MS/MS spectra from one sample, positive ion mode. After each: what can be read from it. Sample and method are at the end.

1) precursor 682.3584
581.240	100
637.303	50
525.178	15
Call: Formula: undetermined. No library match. Eluted at 22.4 min.

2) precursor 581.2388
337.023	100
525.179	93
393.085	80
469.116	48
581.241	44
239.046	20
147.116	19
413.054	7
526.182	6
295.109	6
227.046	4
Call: Low-mass fragments fit 147.116 C11H15+. Formula: undetermined. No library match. Eluted at 22.5 min.

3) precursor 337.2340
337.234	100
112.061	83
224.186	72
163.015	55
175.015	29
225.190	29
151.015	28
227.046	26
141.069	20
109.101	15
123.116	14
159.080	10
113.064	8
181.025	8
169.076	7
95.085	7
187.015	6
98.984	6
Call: Low-mass fragments fit 123.116 C9H15+, 109.101 C8H13+, 95.085 C7H11+. Formula: undetermined. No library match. Eluted at 23.1 min.

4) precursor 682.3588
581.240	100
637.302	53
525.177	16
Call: Formula: undetermined. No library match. Eluted at 23.5 min.

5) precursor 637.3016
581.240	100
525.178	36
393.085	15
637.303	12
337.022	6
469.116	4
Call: Formula: undetermined. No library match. Eluted at 23.6 min.

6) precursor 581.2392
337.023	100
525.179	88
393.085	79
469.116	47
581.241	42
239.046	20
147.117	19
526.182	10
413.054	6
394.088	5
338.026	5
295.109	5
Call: Low-mass fragments fit 147.117 C11H15+. Formula: undetermined. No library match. Eluted at 23.7 min.

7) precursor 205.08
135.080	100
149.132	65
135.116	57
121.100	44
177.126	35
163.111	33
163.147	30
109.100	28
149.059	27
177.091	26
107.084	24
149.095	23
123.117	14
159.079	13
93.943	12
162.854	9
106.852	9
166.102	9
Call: Formula: undetermined. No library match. Eluted at 23.9 min.

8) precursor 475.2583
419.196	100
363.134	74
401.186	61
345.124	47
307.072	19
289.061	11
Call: Formula: undetermined. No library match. Eluted at 24.0 min.

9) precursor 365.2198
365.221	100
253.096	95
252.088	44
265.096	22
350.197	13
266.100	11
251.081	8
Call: Formula: undetermined. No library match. Eluted at 24.1 min.

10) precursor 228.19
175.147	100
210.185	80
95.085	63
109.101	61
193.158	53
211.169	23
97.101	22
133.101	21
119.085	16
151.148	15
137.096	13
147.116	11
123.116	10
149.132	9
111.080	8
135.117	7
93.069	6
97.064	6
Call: Formula: undetermined. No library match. Eluted at 24.1 min.

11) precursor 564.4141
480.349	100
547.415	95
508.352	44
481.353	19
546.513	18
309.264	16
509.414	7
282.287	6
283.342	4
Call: Formula: undetermined. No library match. Eluted at 24.5 min.

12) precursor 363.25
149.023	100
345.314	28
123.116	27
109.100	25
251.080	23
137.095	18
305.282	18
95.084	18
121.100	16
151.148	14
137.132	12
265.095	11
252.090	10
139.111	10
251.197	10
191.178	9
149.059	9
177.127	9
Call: Low-mass fragments fit 151.148 C11H19+, 137.132 C10H17+, 123.116 C9H15+, 121.100 C9H13+, 109.100 C8H13+, 95.084 C7H11+. Formula: undetermined. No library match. Eluted at 24.7 min.

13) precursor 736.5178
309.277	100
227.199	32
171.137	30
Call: Formula: undetermined. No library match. Eluted at 24.8 min.

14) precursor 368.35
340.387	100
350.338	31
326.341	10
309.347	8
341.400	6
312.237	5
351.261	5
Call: Formula: undetermined. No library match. Eluted at 24.9 min.

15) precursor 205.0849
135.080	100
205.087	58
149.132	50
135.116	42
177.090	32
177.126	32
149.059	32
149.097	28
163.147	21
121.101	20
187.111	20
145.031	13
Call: Low-mass fragments fit 121.101 C9H13+. Formula: undetermined. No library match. Eluted at 25.0 min.

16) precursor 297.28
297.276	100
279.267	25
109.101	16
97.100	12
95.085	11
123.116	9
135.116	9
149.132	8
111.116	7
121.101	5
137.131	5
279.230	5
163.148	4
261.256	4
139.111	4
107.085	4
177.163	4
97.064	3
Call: Low-mass fragments fit 123.116 C9H15+, 111.116 C8H15+, 109.101 C8H13+, 97.100 C7H13+, 95.085 C7H11+. Formula: undetermined. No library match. Eluted at 25.0 min.

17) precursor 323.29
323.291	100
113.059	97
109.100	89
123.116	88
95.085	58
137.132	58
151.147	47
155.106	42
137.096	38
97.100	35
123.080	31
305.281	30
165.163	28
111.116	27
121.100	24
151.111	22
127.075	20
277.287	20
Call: Low-mass fragments fit 123.116 C9H15+, 121.100 C9H13+, 111.116 C8H15+, 109.100 C8H13+, 97.100 C7H13+, 95.085 C7H11+. Formula: undetermined. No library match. Eluted at 25.3 min.

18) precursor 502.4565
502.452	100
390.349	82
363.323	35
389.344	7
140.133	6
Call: Formula: undetermined. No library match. Eluted at 25.8 min.

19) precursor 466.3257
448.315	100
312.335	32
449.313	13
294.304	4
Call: Formula: undetermined. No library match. Eluted at 25.9 min.

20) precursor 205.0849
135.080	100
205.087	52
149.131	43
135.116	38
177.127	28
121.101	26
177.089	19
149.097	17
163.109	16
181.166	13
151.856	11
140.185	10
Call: Low-mass fragments fit 121.101 C9H13+. Formula: undetermined. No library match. Eluted at 26.0 min.

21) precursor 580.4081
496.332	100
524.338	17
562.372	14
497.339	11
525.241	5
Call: Formula: undetermined. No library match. Eluted at 26.3 min.

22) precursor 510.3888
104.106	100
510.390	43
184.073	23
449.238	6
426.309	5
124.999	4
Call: Low-mass fragments fit 104.106 C5H14NO+. Formula: undetermined. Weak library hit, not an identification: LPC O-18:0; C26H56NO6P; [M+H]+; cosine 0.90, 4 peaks. Eluted at 26.4 min.

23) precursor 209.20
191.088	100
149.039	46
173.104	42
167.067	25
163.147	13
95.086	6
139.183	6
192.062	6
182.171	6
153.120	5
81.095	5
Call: Low-mass fragments fit 163.147 C12H19+, 95.086 C7H11+. Formula: undetermined. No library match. Eluted at 26.6 min.

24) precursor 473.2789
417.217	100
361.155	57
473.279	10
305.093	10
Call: Formula: undetermined. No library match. Eluted at 27.4 min.

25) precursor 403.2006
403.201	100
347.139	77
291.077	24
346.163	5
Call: Formula: undetermined. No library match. Eluted at 27.7 min.

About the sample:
Organism or sample type: Homo sapiens
Mass spectrometer: LTQ Orbitrap Velos
Study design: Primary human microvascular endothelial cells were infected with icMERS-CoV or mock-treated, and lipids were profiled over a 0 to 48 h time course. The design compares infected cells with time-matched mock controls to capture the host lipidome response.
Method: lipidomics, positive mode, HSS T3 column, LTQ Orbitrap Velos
Extract: MPLEx chloroform phase (lipids)
Treatment: icMERS-CoV infection
Time: 0 h
Material: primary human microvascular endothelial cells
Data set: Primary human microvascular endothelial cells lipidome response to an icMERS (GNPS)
